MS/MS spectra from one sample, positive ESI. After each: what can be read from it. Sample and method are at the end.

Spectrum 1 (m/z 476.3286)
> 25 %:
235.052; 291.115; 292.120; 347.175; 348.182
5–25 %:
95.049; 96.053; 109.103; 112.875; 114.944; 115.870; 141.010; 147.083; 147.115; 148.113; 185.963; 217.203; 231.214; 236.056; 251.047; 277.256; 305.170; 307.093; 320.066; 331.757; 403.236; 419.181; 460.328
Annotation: Ion C28H47NO3P+, likely [M+NH4]+ of C28H43O3P; structure open. Likely class: Benzene and substituted derivatives. Confidence 0.80. Observed at 487 s.
Assigned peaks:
- 147.115 C11H15+
- 291.115 C16H20O3P+ loss of C12H27N
- 347.175 C20H28O3P+ loss of C8H19N
- 403.236 C24H36O3P+ loss of C4H11N
Candidates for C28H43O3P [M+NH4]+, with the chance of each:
- bis(2,4-ditert-butylphenyl) hydrogen phosphite, CC(C)(C)c1ccc(OP(O)Oc2ccc(C(C)(C)C)cc2C(C)(C)C)c(C(C)(C)C)c1 (0.41)
- other (0.59)

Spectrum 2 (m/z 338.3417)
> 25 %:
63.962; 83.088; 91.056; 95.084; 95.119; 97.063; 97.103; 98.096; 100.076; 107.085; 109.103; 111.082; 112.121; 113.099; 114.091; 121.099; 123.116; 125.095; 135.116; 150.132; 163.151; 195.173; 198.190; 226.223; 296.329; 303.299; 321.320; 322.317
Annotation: Ion formula C22H44NO+; adduct and structure open. Some main peaks are unassigned, so the spectrum may be mixed. Observed at 496 s.

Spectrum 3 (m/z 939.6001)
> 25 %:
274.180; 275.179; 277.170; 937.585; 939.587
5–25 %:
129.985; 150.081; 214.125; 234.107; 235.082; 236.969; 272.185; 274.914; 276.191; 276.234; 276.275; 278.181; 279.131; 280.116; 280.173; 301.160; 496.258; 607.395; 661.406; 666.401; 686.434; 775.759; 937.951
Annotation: Ion formula probably C56H84NaO10+. Another ion of the same compound would help confirm this. Observed at 498 s.

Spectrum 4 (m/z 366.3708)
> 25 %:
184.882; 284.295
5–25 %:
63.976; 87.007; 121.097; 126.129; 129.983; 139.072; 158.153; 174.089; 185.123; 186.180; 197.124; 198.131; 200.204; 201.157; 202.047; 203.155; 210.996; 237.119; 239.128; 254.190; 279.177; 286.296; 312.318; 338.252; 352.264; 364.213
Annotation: Ion formula probably C24H48NO+. A better scan would help confirm this. Some main peaks are unassigned, so the spectrum may be mixed. Observed at 518 s.

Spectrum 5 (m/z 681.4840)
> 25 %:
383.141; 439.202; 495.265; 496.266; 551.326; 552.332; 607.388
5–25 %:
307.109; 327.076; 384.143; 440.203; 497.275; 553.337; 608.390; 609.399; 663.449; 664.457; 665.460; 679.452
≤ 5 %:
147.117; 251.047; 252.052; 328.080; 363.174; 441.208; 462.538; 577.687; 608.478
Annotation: Likely Tris(2,4-di-tert-butylphenyl)phosphate, CC(C)(C)c1ccc(OP(=O)(Oc2ccc(C(C)(C)C)cc2C(C)(C)C)Oc2ccc(C(C)(C)C)cc2C(C)(C)C)c(C(C)(C)C)c1 (C42H63O4P, [M+NH4]+). The selected precursor is its M+1 isotope peak. Confidence 0.72. Observed at 495 s.

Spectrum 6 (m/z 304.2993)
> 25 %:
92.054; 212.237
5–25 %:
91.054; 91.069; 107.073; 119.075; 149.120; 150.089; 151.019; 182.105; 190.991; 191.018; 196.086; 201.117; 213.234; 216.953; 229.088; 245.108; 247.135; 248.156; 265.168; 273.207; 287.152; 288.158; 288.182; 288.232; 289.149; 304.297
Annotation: [M]+ of C21H38N; a weak lead is Benzododecinium, CCCCCCCCCCCC[N+](C)(C)Cc1ccccc1 or something close to it. Some main peaks are unassigned, so the spectrum may be mixed. Observed at 523 s.

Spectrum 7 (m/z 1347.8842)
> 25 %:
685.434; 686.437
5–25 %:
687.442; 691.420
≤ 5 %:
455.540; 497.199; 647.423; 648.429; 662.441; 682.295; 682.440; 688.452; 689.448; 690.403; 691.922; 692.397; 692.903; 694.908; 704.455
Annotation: Ion formula probably C84H126NaO8P2+. Another ion of the same compound would help confirm this. Some main peaks are unassigned, so the spectrum may be mixed. Observed at 493 s.

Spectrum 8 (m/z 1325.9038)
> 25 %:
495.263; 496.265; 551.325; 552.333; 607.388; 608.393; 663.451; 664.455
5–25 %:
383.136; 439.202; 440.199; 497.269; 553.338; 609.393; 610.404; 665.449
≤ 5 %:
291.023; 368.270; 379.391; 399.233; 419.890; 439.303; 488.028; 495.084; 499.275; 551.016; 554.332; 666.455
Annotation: Ion formula probably C84H127O8P2+. Another ion of the same compound would help confirm this. Some main peaks are unassigned, so the spectrum may be mixed. Observed at 494 s.

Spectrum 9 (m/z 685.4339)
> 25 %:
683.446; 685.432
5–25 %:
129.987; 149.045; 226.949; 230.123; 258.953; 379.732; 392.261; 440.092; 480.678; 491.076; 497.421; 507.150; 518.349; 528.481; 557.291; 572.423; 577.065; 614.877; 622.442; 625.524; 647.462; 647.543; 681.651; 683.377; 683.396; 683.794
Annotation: Ion formula probably C42H63NaO4P+. Another ion of the same compound would help confirm this. Some main peaks are unassigned, so the spectrum may be mixed. Observed at 526 s.

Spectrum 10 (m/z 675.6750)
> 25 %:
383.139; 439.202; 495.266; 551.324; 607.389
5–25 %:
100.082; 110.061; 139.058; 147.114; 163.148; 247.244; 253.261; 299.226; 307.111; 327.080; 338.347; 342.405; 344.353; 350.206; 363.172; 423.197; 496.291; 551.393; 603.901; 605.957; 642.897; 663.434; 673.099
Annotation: Ion formula C44H87N2O2+; adduct and structure open. A better scan would help confirm this. Some main peaks are unassigned, so the spectrum may be mixed. Observed at 497 s.

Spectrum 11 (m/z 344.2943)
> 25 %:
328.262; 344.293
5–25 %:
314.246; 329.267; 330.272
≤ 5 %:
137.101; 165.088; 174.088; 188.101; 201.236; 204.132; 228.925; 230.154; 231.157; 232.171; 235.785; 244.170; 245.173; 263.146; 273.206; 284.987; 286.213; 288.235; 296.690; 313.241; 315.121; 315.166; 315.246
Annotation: Ion formula probably C23H38NO+. A better scan would help confirm this. Confidence 0.71. Observed at 508 s.
Assigned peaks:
- 230.154 C15H20NO+ loss of C8H18
- 314.246 C21H32NO+ loss of C2H6
- 328.262 C22H34NO+ loss of CH4
- 344.293 precursor

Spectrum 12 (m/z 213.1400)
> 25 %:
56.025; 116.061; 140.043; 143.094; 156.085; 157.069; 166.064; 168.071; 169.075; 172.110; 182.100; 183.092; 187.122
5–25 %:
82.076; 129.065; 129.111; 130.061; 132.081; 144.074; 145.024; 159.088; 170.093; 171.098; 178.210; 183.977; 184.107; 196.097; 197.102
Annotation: Ion formula probably C14H17N2+. A better scan would help confirm this. Some main peaks are unassigned, so the spectrum may be mixed. Observed at 515 s.

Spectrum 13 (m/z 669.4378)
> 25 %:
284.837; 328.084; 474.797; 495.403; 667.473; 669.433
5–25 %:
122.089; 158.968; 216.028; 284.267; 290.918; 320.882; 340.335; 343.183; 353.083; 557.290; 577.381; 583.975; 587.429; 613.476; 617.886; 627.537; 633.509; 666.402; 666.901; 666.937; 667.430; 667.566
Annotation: Ion formula probably C42H63NaO3P+. Another ion of the same compound would help confirm this. Some main peaks are unassigned, so the spectrum may be mixed. Observed at 522 s.

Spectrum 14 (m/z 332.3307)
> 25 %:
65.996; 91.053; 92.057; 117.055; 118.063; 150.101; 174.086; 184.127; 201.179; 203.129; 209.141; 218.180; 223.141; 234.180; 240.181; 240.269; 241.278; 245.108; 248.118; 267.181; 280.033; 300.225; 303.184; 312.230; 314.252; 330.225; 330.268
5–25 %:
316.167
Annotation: [M]+ of C23H42N; a weak lead is Benzyl-dimethyl-tetradecylammonium, CCCCCCCCCCCCCC[N+](C)(C)Cc1ccccc1 or something close to it. Some main peaks are unassigned, so the spectrum may be mixed. Observed at 508 s.

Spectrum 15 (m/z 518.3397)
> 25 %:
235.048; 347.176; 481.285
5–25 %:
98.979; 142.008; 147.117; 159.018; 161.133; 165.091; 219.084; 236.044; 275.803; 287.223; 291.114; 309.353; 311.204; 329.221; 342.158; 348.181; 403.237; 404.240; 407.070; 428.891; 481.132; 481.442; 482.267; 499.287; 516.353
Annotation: Ion formula probably C30H49NO4P+. A better scan would help confirm this. Some main peaks are unassigned, so the spectrum may be mixed. Observed at 487 s.

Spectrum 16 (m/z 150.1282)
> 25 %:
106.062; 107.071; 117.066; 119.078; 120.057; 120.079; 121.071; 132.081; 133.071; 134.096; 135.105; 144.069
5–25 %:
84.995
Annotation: Ion formula probably C10H16N+. Some main peaks are unassigned, so the spectrum may be mixed. Observed at 535 s.

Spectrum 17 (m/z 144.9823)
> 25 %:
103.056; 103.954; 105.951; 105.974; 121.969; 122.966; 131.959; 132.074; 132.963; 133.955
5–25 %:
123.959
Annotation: Reads as inorganic or metal-containing ion. Confidence 0.80. Observed at 534 s.

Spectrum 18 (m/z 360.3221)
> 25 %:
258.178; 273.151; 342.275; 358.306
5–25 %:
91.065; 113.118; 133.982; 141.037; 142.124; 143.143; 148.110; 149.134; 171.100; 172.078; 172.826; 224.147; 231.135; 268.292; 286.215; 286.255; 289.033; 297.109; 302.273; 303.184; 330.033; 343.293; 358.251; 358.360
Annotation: Ion formula probably C22H43NNaO+. Another ion of the same compound would help confirm this. Some main peaks are unassigned, so the spectrum may be mixed. Observed at 519 s.

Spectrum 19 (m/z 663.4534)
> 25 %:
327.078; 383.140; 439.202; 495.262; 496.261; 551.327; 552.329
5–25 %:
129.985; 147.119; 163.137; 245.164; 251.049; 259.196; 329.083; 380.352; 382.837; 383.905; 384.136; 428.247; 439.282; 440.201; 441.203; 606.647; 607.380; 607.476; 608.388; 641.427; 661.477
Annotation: Ion C42H64O4P+, likely [M+H]+ of C42H63O4P; structure open. Confidence 0.73. Observed at 508 s.
Assigned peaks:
- 383.140 C22H24O4P+
- 439.202 C26H32O4P+
- 495.262 C30H40O4P+ loss of C12H24
- 551.327 C34H48O4P+ loss of C8H16
Candidates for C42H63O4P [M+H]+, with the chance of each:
- Tris(2,4-di-tert-butylphenyl)phosphate, CC(C)(C)c1ccc(OP(=O)(Oc2ccc(C(C)(C)C)cc2C(C)(C)C)Oc2ccc(C(C)(C)C)cc2C(C)(C)C)c(C(C)(C)C)c1 (0.43)
- other (0.57)

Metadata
Instrument: maXis
Run details: dose: 10 µM; extract: methanol; run type: standard
Title: NIH Pharmacologically Active Library
